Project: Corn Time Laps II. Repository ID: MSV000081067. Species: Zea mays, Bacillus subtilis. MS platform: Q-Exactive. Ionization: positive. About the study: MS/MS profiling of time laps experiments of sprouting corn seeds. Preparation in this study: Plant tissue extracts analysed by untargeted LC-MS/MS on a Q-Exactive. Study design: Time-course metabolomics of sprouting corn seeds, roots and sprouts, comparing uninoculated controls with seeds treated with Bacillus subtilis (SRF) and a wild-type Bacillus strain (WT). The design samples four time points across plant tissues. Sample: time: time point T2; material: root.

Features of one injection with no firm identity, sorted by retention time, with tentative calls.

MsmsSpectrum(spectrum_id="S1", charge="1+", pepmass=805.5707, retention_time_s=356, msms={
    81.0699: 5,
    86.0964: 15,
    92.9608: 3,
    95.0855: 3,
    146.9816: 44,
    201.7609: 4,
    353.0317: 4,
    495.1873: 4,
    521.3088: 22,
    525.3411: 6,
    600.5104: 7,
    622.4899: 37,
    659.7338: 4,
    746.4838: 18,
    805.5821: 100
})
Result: Tentative composition C42H82N2O10P+. Another ion of the same compound would help confirm this.

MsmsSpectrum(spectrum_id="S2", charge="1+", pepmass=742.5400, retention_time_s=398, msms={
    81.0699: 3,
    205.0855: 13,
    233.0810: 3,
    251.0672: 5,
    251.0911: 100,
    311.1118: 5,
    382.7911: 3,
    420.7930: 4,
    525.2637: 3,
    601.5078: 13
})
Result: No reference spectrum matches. Candidate ion formulas, none certain: C41H77NO8P+, score 0.58. Top candidate: [M+H]+ of C41H76NO8P. Assuming C41H77NO8P+: main product ions: 251.0911 C13H15O5+, 251.0672 C9H16O6P+, 205.0855 C12H13O3+.

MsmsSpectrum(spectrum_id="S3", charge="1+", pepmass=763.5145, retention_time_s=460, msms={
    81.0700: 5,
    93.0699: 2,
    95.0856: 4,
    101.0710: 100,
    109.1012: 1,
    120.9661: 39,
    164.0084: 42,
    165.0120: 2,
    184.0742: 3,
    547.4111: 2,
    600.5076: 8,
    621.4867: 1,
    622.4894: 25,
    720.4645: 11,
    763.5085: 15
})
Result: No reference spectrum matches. No formula scored well. Fragments with one fitting formula: 101.0710 C4H9N2O+, 81.0700 C6H9+.
